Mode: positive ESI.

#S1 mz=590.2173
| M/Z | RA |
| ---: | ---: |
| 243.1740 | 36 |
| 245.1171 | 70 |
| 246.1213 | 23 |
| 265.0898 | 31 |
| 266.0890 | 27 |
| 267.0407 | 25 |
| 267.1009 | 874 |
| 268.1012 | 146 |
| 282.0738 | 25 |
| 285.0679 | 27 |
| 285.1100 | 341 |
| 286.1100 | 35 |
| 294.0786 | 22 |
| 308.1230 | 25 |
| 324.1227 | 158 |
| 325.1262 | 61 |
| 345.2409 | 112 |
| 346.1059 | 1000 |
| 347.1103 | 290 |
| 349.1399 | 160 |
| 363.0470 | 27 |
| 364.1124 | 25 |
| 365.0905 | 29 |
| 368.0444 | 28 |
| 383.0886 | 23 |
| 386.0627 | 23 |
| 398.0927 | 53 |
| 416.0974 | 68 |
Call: Best ion formula, uncertain: C34H33NNaO7+. Elutes at 6.6 min.
Assigned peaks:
- m/z 245.1171 C15H17O3+

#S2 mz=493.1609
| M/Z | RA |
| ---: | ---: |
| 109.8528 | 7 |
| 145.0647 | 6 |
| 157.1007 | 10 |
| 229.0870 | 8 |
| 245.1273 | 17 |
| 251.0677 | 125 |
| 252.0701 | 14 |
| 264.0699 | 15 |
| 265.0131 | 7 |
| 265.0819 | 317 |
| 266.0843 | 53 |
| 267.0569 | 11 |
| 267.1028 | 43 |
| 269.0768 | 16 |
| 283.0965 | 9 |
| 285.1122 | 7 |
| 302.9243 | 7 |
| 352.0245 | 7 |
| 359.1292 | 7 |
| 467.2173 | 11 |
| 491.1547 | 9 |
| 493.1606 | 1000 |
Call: Ion C29H26NaO6+, likely [M+Na]+ of C29H26O6; structure open. Class: Coumarins and derivatives. Elutes at 6.7 min.
Assigned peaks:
- m/z 265.0819 C15H14NaO3+
- m/z 267.1028 C17H15O3+
- m/z 269.0768 C14H14NaO4+
- m/z 493.1606 C29H26NaO6+ (precursor)

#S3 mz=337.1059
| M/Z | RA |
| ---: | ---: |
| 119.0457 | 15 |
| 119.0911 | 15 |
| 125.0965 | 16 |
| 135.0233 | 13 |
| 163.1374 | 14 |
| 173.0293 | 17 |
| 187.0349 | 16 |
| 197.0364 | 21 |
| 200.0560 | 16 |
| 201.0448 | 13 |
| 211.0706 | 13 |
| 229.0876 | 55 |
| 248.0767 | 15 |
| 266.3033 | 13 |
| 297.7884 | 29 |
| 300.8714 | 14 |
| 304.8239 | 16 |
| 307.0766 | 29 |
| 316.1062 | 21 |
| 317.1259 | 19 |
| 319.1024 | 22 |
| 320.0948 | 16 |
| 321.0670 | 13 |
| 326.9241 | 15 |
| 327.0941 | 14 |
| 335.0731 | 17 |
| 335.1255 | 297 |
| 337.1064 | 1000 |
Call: Best ion formula, uncertain: C18H18NaO5+. This ion alone may not settle the call. Elutes at 6.8 min.

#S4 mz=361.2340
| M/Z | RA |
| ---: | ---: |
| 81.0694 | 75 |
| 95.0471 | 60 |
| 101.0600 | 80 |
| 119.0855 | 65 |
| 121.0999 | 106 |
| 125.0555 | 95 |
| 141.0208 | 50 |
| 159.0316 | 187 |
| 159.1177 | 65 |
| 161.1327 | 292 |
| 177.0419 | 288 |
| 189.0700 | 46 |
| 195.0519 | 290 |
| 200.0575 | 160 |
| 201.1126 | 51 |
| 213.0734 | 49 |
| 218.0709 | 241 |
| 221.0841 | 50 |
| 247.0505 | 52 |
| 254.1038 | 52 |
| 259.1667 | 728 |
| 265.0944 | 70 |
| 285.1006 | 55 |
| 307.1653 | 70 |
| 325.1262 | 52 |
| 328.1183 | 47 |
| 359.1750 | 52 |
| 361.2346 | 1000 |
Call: Ion C20H34NaO4+, likely [M+Na]+ of C20H34O4; structure open. Elutes at 6.7 min.
Assigned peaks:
- m/z 81.0694 C6H9+
- m/z 95.0471 C4H8NaO+
- m/z 101.0600 C5H9O2+
- m/z 119.0855 C9H11+
- m/z 159.1177 C12H15+
- m/z 161.1327 C12H17+
- m/z 201.1126 C10H17O4+
- m/z 361.2346 C20H34NaO4+ (precursor)

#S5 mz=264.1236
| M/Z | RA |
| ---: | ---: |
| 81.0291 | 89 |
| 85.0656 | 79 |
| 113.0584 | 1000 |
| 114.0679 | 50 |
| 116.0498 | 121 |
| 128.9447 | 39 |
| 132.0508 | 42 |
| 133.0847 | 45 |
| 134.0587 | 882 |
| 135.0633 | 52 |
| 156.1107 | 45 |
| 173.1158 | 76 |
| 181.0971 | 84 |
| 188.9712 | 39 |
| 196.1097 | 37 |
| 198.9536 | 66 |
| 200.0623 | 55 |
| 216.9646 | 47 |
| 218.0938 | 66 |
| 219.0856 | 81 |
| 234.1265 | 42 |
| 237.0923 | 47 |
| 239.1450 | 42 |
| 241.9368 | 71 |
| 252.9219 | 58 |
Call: Best ion formula, uncertain: C14H18NO4+. Elutes at 6.9 min.
Assigned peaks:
- m/z 85.0656 C5H9O+
- m/z 113.0584 C6H9O2+
- m/z 116.0498 C8H6N+
- m/z 134.0587 C8H8NO+

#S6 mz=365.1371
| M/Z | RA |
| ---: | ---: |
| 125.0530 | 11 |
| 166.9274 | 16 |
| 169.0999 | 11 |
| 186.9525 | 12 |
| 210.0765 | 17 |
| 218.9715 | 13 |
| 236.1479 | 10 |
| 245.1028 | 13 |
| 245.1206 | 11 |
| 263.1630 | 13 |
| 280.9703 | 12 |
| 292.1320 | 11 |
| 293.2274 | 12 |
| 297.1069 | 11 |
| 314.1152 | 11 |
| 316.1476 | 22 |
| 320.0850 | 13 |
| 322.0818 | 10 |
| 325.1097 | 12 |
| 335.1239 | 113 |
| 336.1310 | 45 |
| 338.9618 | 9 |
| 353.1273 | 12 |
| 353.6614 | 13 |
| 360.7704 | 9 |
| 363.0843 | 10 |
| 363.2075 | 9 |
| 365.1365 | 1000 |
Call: Best ion formula, uncertain: C20H22NaO5+. This ion alone may not settle the call. Elutes at 6.7 min.

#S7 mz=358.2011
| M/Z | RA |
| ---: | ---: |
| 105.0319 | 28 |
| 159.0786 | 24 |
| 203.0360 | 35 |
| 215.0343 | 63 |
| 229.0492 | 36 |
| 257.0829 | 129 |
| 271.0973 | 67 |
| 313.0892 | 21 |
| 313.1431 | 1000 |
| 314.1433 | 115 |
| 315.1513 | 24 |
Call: Best ion formula, uncertain: C21H28NO4+. A better scan would help confirm this. Elutes at 6.8 min.
Assigned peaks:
- m/z 215.0343 C12H7O4+
- m/z 271.0973 C16H15O4+ (C5H13N lost)
- m/z 313.1431 C19H21O4+ (C2H7N lost)

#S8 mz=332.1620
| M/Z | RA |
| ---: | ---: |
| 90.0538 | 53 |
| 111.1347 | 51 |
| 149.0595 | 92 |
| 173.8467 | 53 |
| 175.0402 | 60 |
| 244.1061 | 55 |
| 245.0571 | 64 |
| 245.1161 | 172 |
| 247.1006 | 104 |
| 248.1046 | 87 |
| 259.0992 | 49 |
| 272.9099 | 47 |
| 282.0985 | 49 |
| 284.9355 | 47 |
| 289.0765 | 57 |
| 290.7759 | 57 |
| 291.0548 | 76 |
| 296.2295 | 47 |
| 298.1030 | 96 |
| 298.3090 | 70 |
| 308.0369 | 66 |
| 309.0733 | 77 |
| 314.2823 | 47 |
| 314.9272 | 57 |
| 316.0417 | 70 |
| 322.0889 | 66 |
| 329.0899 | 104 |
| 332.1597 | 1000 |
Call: Best ion formula, uncertain: C20H23NNaO2+. This ion alone may not settle the call. Elutes at 6.6 min.

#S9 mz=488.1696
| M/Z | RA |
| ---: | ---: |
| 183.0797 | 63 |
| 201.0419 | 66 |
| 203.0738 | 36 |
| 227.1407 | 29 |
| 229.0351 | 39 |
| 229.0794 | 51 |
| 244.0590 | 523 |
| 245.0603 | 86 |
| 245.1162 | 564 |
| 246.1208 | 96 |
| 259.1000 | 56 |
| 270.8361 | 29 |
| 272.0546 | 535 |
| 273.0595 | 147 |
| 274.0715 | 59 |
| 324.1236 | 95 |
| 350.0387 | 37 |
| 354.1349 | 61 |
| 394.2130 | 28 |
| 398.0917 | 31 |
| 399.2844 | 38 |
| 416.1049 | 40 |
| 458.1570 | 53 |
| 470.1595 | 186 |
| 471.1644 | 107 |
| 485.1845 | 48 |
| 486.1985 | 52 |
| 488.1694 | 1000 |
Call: Candidate ion formulas, none certain: C26H27NNaO7+, score 0.25. Losses from the precursor: H2O to 470.1595. Elutes at 6.6 min.

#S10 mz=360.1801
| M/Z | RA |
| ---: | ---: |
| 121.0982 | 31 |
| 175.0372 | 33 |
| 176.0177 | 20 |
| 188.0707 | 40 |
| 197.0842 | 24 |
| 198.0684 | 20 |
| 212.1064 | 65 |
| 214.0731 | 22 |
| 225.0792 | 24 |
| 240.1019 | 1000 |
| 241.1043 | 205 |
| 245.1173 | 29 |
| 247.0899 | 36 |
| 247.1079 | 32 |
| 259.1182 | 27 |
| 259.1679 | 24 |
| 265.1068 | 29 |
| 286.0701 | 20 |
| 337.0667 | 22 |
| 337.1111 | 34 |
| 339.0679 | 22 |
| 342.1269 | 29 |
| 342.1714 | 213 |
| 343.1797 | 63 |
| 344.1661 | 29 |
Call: Ion C20H26NO5+, likely [M+H]+ of C20H25NO5; structure open. Elutes at 6.6 min.
Assigned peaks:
- m/z 212.1064 C14H14NO+
- m/z 240.1019 C15H14NO2+
- m/z 342.1714 C20H24NO4+ (H2O lost)

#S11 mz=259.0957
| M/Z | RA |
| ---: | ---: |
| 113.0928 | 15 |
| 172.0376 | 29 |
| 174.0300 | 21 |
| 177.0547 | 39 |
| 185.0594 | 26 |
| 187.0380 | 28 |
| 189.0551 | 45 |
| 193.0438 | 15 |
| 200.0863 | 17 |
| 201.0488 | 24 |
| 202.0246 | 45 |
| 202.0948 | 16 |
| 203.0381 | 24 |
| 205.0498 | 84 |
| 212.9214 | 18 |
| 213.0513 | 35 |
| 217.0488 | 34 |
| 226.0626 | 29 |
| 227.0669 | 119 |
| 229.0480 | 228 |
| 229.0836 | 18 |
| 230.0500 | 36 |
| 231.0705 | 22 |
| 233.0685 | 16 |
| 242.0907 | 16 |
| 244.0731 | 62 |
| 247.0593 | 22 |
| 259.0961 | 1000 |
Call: Ion C15H15O4+, likely [M+H]+ of C15H14O4; structure open. Elutes at 6.9 min.
Candidates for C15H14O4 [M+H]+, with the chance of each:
- Xanthoxyletin, COc1c2c(cc3oc(=O)ccc13)OC(C)(C)C=C2 24%
- 5-Methoxyseselin, COc1cc2c(c3oc(=O)ccc13)C=CC(C)(C)O2 7%
- none of these 69%
Assigned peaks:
- m/z 177.0547 C10H9O3+ (C5H6O lost)
- m/z 185.0594 C12H9O2+ (C3H6O2 lost)
- m/z 187.0380 C11H7O3+ (C4H8O lost)
- m/z 189.0551 C11H9O3+ (C4H6O lost)
- m/z 205.0498 C11H9O4+ (C4H6 lost)
- m/z 217.0488 C12H9O4+ (C3H6 lost)
- m/z 229.0480 C13H9O4+ (C2H6 lost)
- m/z 229.0836 C14H13O3+ (CH2O lost)
- m/z 259.0961 C15H15O4+ (precursor)

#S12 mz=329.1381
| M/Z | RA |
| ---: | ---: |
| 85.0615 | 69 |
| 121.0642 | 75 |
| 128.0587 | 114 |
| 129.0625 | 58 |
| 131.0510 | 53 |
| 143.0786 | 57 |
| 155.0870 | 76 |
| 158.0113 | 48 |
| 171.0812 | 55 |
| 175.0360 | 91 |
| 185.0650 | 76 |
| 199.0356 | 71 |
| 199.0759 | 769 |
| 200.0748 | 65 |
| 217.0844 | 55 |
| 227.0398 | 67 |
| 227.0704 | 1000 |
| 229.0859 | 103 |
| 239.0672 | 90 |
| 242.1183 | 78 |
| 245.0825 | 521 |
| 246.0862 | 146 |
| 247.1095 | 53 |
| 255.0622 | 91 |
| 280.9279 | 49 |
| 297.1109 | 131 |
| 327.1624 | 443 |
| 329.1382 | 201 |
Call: Ion C19H21O5+, likely [M+H]+ of C19H20O5; structure open. A better scan would help confirm this. Elutes at 6.6 min.
Assigned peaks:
- m/z 121.0642 C8H9O+
- m/z 171.0812 C12H11O+
- m/z 199.0759 C13H11O2+
- m/z 217.0844 C13H13O3+
- m/z 227.0704 C14H11O3+
- m/z 229.0859 C14H13O3+
- m/z 245.0825 C14H13O4+ (C5H8O lost)
- m/z 247.1095 C18H15O+ (CH6O4 lost)
- m/z 297.1109 C18H17O4+ (CH4O lost)
- m/z 329.1382 C19H21O5+ (precursor)

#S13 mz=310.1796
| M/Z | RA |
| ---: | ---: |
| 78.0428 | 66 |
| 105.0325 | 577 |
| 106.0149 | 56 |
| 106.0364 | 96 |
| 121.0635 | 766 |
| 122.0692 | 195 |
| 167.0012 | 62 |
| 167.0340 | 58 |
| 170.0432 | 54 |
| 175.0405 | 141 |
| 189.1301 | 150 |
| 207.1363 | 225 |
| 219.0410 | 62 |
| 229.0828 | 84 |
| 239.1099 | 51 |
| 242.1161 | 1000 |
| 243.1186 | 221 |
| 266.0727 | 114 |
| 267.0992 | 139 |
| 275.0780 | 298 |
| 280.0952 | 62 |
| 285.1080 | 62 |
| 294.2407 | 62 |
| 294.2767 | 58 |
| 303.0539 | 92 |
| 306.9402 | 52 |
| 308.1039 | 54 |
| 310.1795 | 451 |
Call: Best ion formula, uncertain: C20H24NO2+. A better scan would help confirm this. Elutes at 6.6 min.
Assigned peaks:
- m/z 105.0325 C7H5O+
- m/z 121.0635 C8H9O+
- m/z 207.1363 C13H19O2+
- m/z 242.1161 C15H16NO2+ (C5H8 lost)
- m/z 310.1795 C20H24NO2+ (precursor)

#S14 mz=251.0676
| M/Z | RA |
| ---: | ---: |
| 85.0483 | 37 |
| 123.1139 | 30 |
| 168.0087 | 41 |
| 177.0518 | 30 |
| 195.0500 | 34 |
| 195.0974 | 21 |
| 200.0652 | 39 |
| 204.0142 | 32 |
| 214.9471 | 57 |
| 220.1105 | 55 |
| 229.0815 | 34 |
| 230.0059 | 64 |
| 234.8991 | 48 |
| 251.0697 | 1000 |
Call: Composition C14H12NaO3+; not identified further. This ion alone may not settle the call. Elutes at 6.5 min.

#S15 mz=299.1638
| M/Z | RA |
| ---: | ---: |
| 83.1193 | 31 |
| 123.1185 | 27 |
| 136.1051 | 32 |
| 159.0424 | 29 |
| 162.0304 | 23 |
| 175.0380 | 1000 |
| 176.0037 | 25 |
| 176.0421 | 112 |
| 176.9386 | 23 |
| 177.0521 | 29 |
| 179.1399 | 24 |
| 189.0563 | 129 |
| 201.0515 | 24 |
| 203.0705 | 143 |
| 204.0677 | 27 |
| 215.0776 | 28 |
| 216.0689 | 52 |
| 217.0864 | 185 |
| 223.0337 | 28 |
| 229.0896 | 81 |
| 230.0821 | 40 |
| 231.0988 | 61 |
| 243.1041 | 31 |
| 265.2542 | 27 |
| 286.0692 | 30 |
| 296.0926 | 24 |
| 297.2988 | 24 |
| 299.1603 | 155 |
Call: Ion C19H23O3+, likely [M+H]+ of C19H22O3; structure open. A better scan would help confirm this. Elutes at 6.9 min.
Assigned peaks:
- m/z 175.0380 C10H7O3+
- m/z 203.0705 C12H11O3+ (C7H12 lost)
- m/z 217.0864 C13H13O3+ (C6H10 lost)
- m/z 299.1603 C19H23O3+ (precursor)

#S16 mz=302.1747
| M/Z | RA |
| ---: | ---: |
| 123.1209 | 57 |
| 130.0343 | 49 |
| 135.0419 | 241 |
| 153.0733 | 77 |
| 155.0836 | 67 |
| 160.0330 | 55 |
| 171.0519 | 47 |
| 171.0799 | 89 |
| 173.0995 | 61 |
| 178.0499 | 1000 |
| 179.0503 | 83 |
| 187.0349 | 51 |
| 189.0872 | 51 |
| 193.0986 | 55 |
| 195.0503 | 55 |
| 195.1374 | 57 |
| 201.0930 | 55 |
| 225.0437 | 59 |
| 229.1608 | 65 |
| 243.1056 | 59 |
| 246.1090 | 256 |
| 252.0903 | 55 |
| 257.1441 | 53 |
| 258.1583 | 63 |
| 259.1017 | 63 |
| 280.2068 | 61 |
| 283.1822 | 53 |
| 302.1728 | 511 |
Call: Best ion formula, uncertain: C18H24NO3+. Elutes at 6.7 min.
Assigned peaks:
- m/z 171.0799 C12H11O+
- m/z 178.0499 C9H8NO3+
- m/z 195.1374 C12H19O2+
- m/z 302.1728 C18H24NO3+ (precursor)

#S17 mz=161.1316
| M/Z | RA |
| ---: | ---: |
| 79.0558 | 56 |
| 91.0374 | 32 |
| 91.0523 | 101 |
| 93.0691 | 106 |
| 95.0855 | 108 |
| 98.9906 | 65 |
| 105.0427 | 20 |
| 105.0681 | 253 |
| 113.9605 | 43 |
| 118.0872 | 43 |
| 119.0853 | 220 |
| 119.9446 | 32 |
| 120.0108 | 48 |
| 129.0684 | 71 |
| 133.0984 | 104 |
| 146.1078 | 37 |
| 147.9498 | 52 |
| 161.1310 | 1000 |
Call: Best ion formula, uncertain: C12H17+. Elutes at 6.5 min.

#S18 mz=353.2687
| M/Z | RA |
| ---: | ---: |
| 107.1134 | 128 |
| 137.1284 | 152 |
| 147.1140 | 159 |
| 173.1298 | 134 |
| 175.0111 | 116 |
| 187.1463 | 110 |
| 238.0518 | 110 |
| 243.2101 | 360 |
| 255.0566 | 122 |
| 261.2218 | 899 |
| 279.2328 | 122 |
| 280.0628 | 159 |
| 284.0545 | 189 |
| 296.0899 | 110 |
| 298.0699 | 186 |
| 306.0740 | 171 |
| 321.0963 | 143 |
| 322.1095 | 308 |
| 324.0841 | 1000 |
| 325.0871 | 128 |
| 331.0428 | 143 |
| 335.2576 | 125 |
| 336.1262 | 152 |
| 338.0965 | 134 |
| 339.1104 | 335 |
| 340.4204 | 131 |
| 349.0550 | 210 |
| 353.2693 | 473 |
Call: Best ion formula, uncertain: C21H37O4+. Much of the strong signal is not assigned to this ion. Elutes at 6.9 min.

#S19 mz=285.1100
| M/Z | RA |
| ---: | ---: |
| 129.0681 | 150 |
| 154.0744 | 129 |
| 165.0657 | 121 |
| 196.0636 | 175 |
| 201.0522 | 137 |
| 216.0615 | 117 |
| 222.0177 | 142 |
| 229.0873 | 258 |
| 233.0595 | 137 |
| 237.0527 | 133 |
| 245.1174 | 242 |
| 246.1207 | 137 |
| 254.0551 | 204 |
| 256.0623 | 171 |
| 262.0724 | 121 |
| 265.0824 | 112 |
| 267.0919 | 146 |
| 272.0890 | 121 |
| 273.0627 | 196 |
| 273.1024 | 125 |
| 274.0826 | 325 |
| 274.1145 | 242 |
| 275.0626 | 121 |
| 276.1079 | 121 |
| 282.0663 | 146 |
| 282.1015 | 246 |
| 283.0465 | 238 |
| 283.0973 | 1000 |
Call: Best ion formula, uncertain: C15H18NaO4+. A better scan would help confirm this. Much of the strong signal is not assigned to this ion. Elutes at 6.7 min.

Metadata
Organism or sample type: Citrus sinensis
Acquired on: maXis 4G
Preparation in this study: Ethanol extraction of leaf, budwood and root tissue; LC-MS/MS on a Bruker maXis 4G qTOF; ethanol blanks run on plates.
Sample: setting: orchard grove; material: Roots; extract: ethanol; health: Sick; strain: Ruby Red scion; disease rating: 4; genotype: rootstock 897 (Cleo x Flying Dragon Trifoliate)
Dataset: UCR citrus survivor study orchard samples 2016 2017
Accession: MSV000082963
